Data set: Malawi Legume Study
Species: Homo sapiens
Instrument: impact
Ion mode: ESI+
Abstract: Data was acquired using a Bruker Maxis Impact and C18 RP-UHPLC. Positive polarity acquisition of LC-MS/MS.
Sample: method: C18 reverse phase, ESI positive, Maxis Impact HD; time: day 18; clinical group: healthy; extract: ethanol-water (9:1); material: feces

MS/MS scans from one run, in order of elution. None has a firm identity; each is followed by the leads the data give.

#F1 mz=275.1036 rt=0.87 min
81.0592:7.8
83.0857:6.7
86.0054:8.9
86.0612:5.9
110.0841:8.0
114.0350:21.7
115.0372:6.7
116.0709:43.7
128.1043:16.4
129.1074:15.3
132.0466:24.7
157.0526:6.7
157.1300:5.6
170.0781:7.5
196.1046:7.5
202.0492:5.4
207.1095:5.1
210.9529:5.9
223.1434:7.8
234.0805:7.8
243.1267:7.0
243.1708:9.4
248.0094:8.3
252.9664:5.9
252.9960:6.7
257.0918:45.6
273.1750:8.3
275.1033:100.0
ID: Losses from the precursor: H2O to 257.0918. Small ions: 116.0709 C5H10NO2+, 83.0857 C6H11+.

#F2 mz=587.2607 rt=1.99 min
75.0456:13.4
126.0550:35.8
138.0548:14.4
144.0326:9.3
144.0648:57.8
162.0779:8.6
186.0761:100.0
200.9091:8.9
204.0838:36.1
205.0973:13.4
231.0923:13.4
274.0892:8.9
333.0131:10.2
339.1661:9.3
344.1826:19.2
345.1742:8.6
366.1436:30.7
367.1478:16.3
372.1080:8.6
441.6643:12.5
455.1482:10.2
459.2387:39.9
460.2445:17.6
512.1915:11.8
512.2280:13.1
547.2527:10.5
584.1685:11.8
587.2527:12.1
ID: Losses from the precursor: C2H5NO2 to 512.2280. Small ions: 144.0648 C6H10NO3+.

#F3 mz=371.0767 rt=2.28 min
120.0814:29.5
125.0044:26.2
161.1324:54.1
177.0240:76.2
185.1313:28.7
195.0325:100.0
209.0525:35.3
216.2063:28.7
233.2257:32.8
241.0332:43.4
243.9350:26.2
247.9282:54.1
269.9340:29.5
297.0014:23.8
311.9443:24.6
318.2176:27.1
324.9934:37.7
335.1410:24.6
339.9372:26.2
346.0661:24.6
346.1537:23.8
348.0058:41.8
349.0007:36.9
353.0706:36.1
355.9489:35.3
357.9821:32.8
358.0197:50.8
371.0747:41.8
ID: Best ion formula, uncertain: C19H16ClN2O4+. This scan alone may not settle the call. Some main peaks are unassigned, so the spectrum may be mixed.

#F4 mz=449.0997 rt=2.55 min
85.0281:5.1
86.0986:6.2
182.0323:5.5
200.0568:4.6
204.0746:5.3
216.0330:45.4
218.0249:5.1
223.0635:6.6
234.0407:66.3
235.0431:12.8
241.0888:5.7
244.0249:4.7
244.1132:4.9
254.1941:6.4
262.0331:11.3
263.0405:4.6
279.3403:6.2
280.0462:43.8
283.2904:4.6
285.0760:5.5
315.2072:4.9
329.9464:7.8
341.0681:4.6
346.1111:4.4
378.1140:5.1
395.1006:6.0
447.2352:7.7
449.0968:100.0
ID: Small ions: 85.0281 C4H5O2+. Ranked ion formulas (unconfirmed): C23H17N2O8+ (73% of fragment height).

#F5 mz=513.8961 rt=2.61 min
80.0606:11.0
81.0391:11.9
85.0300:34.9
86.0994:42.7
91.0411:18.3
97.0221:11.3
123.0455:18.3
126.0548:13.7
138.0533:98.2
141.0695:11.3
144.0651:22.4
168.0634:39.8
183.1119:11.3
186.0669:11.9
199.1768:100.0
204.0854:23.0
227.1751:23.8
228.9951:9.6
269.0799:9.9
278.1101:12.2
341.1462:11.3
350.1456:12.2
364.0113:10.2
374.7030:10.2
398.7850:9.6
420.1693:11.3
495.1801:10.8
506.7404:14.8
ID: Small ions: 144.0651 C6H10NO3+, 141.0695 C11H9+.

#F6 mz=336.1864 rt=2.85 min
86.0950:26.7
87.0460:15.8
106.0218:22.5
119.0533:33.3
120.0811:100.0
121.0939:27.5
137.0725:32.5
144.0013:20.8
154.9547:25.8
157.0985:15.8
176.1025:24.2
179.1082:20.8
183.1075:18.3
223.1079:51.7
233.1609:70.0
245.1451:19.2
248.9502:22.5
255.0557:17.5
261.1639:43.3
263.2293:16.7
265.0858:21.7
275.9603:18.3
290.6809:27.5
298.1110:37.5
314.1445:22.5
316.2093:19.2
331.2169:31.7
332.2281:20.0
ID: Small ions: 120.0811 C8H10N+, 86.0950 C5H12N+.

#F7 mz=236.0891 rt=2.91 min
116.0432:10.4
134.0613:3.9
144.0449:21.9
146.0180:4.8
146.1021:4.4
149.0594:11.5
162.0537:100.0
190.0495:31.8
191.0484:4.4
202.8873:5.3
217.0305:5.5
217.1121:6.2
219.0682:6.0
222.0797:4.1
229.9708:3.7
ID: Best ion formula, uncertain: C10H15NNaO4+. (p = 0.75).
Fragment ions: 144.0449 C9H6NO+; 149.0594 C9H9O2+; 162.0537 C9H8NO2+

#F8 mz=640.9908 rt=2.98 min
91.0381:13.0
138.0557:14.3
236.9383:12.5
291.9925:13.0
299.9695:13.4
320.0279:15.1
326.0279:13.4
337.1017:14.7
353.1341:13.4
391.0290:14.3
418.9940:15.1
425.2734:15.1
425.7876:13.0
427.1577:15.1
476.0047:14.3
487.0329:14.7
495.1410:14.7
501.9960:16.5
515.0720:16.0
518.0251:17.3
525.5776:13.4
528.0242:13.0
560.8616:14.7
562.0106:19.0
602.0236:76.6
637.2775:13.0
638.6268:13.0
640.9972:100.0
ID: Small ions: 138.0557 C7H8NO2+, 91.0381 C3H7O3+.

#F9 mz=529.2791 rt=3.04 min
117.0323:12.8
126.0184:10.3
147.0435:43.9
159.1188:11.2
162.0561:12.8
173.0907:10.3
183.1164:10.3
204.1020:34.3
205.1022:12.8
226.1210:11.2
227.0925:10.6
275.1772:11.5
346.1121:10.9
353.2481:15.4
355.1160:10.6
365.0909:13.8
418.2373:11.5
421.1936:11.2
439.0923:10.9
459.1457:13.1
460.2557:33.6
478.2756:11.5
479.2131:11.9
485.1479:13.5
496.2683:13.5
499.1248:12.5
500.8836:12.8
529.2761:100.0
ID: Losses from the precursor: C6H8O6 to 353.2481. Small ions: 126.0184 C5H4NO3+.

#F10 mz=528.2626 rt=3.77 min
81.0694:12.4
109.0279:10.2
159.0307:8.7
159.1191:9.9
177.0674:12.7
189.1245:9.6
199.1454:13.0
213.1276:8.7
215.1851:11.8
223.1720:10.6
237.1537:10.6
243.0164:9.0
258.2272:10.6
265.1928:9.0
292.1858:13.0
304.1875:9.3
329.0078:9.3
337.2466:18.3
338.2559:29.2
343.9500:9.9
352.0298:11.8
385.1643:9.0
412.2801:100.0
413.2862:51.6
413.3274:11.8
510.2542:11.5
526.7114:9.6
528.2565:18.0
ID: Best ion formula, uncertain: C26H42NO8S+. Likely class: Steroids and steroid derivatives. (p = 0.80).
Fragment ions: 81.0694 C6H9+; 109.0279 C6H5O2+; 159.1191 C9H19S+; 213.1276 C15H17O+; 243.0164 C6H11O8S+; 265.1928 C20H25+; 385.1643 C19H29O6S+; 413.2862 C23H41O6+; 510.2542 C26H40NO7S+; 528.2565 precursor

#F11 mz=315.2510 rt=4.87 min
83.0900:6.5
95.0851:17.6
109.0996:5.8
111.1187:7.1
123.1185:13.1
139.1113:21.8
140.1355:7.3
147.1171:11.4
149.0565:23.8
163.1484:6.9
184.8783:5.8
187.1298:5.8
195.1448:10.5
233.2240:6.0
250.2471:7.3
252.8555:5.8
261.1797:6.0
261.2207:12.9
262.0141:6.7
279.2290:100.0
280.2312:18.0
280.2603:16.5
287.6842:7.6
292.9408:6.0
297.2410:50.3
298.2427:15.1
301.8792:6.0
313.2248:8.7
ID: Likely formula C18H34O4 ([M+H]+, ion C18H35O4+). This scan alone may not settle the call. (p = 0.71).
Fragment ions: 95.0851 C7H11+; 139.1113 C9H15O+; 147.1171 C11H15+; 163.1484 C12H19+; 233.2240 C17H29+; 261.2207 C18H29O+; 279.2290 C18H31O2+; 297.2410 C18H33O3+

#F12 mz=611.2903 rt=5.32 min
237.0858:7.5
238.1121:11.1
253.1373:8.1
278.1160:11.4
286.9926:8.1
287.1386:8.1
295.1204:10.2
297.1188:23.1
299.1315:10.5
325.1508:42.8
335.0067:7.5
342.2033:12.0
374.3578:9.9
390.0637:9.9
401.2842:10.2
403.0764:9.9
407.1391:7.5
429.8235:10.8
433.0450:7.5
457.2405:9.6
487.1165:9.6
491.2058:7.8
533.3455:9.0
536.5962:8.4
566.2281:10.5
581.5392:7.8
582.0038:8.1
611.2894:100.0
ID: Best ion formula, uncertain: C35H39N4O6+. This scan alone may not settle the call. (p = 0.76).
Candidates for C35H38N4O6 [M+H]+, with the chance of each: 6% CC=CC1=CN2C(=O)c3cc(OC)c(OCCCOc4cc5c(cc4OC)C(=O)N4C=C(C=CC)CC4CN5)cc3N=CC2C1; 6% CC=CC1=CN2C(=O)c3cc(OC)c(OCCCOc4cc5c(cc4C)C(=O)N4C=C(C=CC)CC4C(O)N5)cc3N=CC2C1; 88% other
Fragment ions: 237.0858 C11H13N2O4+; 253.1373 C9H21N2O6+; 278.1160 C18H16NO2+; 287.1386 C16H19N2O3+; 297.1188 C12H17N4O5+; 325.1508 C14H21N4O5+; 407.1391 C26H19N2O3+; 491.2058 C30H27N4O3+; 566.2281 C33H32N3O6+; 611.2894 precursor

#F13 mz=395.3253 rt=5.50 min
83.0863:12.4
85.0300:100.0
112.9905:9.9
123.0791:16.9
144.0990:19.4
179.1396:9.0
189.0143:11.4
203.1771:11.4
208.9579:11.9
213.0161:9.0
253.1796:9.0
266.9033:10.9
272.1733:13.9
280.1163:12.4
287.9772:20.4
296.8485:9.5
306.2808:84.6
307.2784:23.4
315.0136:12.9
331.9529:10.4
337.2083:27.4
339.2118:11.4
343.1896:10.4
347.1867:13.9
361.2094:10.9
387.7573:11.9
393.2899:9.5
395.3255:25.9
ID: Best ion formula, uncertain: C23H43N2O3+. This scan alone may not settle the call. Some main peaks are unassigned, so the spectrum may be mixed.

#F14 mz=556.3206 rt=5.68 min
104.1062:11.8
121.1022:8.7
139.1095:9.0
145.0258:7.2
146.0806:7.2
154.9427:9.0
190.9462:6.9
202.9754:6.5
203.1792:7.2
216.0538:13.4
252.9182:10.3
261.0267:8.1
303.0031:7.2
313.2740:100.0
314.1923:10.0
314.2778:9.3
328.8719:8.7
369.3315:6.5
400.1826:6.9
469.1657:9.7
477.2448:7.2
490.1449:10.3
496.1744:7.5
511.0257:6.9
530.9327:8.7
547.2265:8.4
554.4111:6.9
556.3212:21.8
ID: Small ions: 146.0806 C6H12NO3+, 121.1022 C9H13+, 104.1062 C5H14NO+.

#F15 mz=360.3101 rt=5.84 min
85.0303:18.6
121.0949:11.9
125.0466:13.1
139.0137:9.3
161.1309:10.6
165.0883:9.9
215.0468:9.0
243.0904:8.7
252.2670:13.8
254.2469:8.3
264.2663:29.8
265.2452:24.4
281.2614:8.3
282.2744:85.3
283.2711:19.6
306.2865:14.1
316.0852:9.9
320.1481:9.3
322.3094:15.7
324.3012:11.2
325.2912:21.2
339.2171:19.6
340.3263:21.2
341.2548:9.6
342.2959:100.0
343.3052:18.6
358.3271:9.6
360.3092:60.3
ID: Best ion formula, uncertain: C20H42NO4+.

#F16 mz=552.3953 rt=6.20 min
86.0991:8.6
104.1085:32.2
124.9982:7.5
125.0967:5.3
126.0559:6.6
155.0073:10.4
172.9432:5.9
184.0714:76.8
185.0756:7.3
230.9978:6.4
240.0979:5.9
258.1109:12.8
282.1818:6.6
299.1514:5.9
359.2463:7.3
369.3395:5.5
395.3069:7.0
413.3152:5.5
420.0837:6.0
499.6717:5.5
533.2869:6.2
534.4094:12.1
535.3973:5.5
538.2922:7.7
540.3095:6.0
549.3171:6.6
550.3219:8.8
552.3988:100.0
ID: Small ions: 126.0559 C6H8NO2+, 125.0967 C8H13O+.

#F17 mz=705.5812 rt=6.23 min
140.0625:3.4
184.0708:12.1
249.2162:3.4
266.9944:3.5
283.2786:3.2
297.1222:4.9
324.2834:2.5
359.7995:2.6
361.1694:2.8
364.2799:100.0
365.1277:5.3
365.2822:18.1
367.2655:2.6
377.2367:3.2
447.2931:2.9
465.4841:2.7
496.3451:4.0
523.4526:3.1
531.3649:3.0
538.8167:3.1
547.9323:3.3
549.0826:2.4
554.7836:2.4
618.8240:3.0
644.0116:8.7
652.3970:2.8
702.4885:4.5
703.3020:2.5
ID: Best ion formula, uncertain: C40H78N2NaO6+. This scan alone may not settle the call. (p = 0.70).
Fragment ions: 364.2799 C20H39NNaO3+

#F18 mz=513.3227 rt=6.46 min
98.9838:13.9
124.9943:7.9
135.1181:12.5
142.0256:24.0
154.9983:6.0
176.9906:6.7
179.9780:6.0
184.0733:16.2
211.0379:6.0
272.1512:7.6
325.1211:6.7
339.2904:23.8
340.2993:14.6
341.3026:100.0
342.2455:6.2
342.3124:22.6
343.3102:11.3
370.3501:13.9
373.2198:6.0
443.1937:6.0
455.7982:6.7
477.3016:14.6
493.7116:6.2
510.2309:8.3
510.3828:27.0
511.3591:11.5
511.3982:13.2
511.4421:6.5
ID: Losses from the precursor: 2 H2O to 477.3016.

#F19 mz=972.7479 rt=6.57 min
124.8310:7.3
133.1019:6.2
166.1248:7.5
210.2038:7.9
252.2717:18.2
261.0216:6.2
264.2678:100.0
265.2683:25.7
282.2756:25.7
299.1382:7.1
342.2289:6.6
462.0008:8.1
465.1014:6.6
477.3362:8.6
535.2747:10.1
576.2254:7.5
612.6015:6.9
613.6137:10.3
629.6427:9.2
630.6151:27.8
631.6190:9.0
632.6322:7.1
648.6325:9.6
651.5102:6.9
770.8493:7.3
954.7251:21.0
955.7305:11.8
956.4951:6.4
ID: Likely formula C58H101NO10 ([M+H]+, ion C58H102NO10+). (p = 0.72).
Fragment ions: 133.1019 C10H13+; 261.0216 C9H9O9+; 264.2678 C18H34N+; 342.2289 C18H32NO5+; 477.3362 C32H45O3+; 613.6137 C39H81O4+; 630.6151 C42H80NO2+; 632.6322 C42H82NO2+; 648.6325 C42H82NO3+
